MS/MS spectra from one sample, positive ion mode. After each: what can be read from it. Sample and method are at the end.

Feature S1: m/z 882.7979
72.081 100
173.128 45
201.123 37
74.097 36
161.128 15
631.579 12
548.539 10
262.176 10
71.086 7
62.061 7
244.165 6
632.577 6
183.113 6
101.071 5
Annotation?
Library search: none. No confident formula. Fragments with one fitting formula: 101.071 C4H9N2O+, 74.097 C4H12N+, 72.081 C4H10N+, 71.086 C5H11+. Observed at 757 s.

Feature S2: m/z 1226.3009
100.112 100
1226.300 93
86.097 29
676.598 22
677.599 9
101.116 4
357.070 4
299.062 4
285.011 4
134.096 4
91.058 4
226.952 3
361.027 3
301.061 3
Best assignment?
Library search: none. No confident formula. Fragments with one fitting formula: 100.112 C6H14N+, 86.097 C5H12N+. Observed at 719 s.

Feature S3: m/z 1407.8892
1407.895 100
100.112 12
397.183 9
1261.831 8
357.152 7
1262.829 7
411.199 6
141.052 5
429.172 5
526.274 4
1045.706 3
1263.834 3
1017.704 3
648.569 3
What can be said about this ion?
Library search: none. No confident formula. Fragments with one fitting formula: 100.112 C6H14N+. Observed at 713 s.

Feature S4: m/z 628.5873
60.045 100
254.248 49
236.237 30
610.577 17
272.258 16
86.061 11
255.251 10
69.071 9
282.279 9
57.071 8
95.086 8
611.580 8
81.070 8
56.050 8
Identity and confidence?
Main product ions: 254.248 C16H32NO+, 236.237 C16H30N+, 86.061 C4H8NO+, 60.045 C2H6NO+. Likely the lipid Cer 38:0;O4 (C38H77NO5, [M+H]+). Observed at 757 s.

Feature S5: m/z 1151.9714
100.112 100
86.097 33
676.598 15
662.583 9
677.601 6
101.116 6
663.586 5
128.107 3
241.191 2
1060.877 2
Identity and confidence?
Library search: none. No confident formula. Fragments with one fitting formula: 100.112 C6H14N+, 86.097 C5H12N+. Observed at 708 s.

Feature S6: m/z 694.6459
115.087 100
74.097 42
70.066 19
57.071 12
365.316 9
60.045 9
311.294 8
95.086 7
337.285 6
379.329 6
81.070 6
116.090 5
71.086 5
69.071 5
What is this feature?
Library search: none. Ranked ion formulas (unconfirmed): C42H84N3O4+ 0.22. Fragments with one fitting formula: 115.087 C5H11N2O+, 95.086 C7H11+, 81.070 C6H9+, 74.097 C4H12N+, 70.066 C4H8N+. Observed at 724 s.

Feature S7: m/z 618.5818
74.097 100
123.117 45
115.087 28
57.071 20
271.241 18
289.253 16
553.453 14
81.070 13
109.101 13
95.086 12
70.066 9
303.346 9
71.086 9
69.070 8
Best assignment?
Main product ions: 289.253 C20H33O+, 123.117 C9H15+, 81.070 C6H9+, 57.071 C4H9+. Ion formula probably C40H76NO3+. Observed at 706 s.

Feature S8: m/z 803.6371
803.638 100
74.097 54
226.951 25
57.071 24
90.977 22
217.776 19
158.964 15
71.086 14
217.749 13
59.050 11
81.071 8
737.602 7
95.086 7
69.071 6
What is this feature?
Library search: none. No confident formula. Fragments with one fitting formula: 74.097 C4H12N+, 71.086 C5H11+. Observed at 745 s.

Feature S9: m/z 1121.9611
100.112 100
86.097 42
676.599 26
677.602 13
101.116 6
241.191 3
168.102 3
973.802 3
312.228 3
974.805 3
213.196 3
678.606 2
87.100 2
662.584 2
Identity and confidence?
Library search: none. No confident formula. Fragments with one fitting formula: 100.112 C6H14N+, 86.097 C5H12N+. Observed at 739 s.

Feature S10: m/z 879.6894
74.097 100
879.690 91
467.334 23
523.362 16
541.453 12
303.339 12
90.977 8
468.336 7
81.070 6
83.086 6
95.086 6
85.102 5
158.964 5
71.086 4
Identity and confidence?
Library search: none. No confident formula. Fragments with one fitting formula: 95.086 C7H11+, 83.086 C6H11+, 81.070 C6H9+, 74.097 C4H12N+. Observed at 708 s.

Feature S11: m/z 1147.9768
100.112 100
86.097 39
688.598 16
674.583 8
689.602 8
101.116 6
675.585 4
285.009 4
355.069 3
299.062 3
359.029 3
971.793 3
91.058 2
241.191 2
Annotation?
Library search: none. No confident formula. Fragments with one fitting formula: 100.112 C6H14N+, 86.097 C5H12N+. Observed at 707 s.

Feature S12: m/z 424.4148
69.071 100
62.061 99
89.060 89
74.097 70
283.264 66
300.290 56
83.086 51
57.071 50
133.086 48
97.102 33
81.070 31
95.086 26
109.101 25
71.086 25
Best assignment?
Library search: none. No confident formula. Fragments with one fitting formula: 133.086 C6H13O3+, 89.060 C4H9O2+, 83.086 C6H11+, 74.097 C4H12N+, 69.071 C5H9+. Observed at 712 s.

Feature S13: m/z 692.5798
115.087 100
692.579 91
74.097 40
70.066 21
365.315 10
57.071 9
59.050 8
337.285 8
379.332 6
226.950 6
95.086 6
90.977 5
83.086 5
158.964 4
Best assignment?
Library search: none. No confident formula. Fragments with one fitting formula: 115.087 C5H11N2O+, 95.086 C7H11+, 74.097 C4H12N+, 70.066 C4H8N+. Observed at 725 s.

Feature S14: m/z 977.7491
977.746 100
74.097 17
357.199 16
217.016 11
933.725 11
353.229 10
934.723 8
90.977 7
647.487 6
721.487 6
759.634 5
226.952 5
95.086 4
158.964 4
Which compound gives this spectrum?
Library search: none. No confident formula. Fragments with one fitting formula: 95.086 C7H11+, 74.097 C4H12N+. Observed at 720 s.

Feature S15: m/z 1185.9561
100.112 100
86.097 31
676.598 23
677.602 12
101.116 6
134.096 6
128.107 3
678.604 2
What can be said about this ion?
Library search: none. No confident formula. Fragments with one fitting formula: 100.112 C6H14N+, 86.097 C5H12N+. Observed at 707 s.

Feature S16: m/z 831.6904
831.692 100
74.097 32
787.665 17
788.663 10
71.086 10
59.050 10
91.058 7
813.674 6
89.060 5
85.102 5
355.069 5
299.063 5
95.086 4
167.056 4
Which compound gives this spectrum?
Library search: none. No confident formula. Fragments with one fitting formula: 89.060 C4H9O2+, 85.102 C6H13+, 74.097 C4H12N+, 71.086 C5H11+, 59.050 C3H7O+. Observed at 759 s.

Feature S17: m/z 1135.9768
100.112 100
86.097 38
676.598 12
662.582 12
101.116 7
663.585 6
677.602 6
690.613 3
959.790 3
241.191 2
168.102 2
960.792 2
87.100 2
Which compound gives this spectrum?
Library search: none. No confident formula. Fragments with one fitting formula: 100.112 C6H14N+, 86.097 C5H12N+. Observed at 741 s.

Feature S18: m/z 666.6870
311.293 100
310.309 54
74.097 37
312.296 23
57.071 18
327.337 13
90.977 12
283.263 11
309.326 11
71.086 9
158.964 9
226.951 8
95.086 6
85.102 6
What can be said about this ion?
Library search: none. No confident formula. Fragments with one fitting formula: 95.086 C7H11+, 85.102 C6H13+, 74.097 C4H12N+, 71.086 C5H11+, 57.071 C4H9+. Observed at 738 s.

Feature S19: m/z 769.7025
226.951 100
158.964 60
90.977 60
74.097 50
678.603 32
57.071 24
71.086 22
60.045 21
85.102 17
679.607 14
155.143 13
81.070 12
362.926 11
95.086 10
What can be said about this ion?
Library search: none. No confident formula. Fragments with one fitting formula: 85.102 C6H13+, 74.097 C4H12N+, 71.086 C5H11+, 60.045 C2H6NO+, 57.071 C4H9+. Observed at 705 s.

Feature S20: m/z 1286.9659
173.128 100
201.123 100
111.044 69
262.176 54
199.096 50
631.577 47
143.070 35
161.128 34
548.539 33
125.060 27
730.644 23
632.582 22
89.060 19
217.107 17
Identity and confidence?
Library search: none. No confident formula. Fragments with one fitting formula: 125.060 C7H9O2+, 111.044 C6H7O2+, 89.060 C4H9O2+. Observed at 741 s.

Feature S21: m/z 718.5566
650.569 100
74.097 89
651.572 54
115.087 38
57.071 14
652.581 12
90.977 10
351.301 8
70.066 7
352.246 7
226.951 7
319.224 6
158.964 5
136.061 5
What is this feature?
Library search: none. No confident formula. Fragments with one fitting formula: 115.087 C5H11N2O+, 74.097 C4H12N+, 70.066 C4H8N+. Observed at 749 s.

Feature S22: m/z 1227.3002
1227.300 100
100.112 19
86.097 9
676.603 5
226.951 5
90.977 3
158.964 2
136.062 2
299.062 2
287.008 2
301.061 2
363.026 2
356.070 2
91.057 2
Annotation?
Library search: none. No confident formula. Fragments with one fitting formula: 100.112 C6H14N+, 86.097 C5H12N+. Observed at 730 s.

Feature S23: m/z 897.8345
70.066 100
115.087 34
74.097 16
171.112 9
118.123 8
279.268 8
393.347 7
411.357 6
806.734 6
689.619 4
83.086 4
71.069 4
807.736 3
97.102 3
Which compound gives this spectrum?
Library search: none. No confident formula. Fragments with one fitting formula: 118.123 C6H16NO+, 115.087 C5H11N2O+, 74.097 C4H12N+, 70.066 C4H8N+. Observed at 711 s.

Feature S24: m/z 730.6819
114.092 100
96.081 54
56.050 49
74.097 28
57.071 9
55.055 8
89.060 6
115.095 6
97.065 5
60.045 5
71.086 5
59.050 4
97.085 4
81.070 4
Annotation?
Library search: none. No confident formula. Fragments with one fitting formula: 114.092 C6H12NO+, 96.081 C6H10N+, 89.060 C4H9O2+, 74.097 C4H12N+, 57.071 C4H9+. Observed at 756 s.

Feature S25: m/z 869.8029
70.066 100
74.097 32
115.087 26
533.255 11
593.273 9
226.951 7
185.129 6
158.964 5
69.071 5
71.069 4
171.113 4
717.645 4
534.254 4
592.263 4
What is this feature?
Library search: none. No confident formula. Fragments with one fitting formula: 115.087 C5H11N2O+, 74.097 C4H12N+, 70.066 C4H8N+. Observed at 714 s.

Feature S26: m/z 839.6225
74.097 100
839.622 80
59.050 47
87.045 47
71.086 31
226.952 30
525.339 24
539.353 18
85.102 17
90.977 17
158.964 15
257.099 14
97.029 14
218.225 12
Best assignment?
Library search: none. No confident formula. Fragments with one fitting formula: 97.029 C5H5O2+, 87.045 C4H7O2+, 85.102 C6H13+, 74.097 C4H12N+, 71.086 C5H11+. Observed at 714 s.

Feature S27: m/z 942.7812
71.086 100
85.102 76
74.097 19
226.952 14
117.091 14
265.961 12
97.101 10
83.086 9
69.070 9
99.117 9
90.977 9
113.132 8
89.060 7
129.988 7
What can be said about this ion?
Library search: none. No confident formula. Fragments with one fitting formula: 97.101 C7H13+, 85.102 C6H13+, 83.086 C6H11+, 74.097 C4H12N+, 71.086 C5H11+. Observed at 753 s.

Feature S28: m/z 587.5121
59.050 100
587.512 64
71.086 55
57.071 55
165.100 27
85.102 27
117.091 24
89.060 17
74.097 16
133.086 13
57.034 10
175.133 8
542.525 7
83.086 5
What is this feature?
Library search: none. No confident formula. Fragments with one fitting formula: 117.091 C6H13O2+, 89.060 C4H9O2+, 85.102 C6H13+, 74.097 C4H12N+, 71.086 C5H11+. Observed at 737 s.

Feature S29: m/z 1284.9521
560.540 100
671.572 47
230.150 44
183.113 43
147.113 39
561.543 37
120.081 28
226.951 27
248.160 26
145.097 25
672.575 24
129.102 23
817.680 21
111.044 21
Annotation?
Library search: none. No confident formula. Fragments with one fitting formula: 145.097 C6H13N2O2+, 129.102 C6H13N2O+, 120.081 C8H10N+, 111.044 C6H7O2+. Observed at 758 s.

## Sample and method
Source given for the study: environmental samples
Instrument: Q Exactive HF
Study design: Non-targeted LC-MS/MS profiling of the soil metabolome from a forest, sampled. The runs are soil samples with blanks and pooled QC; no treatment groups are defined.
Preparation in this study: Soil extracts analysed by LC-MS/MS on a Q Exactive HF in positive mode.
Setting: forest
Material: forest soil
Method: positive mode LC-MS/MS, Q Exactive HF
Data set: Tuebingen Forest Soil Meta-Metabolome
Tags: Soil, Meta-Metabolome
Repository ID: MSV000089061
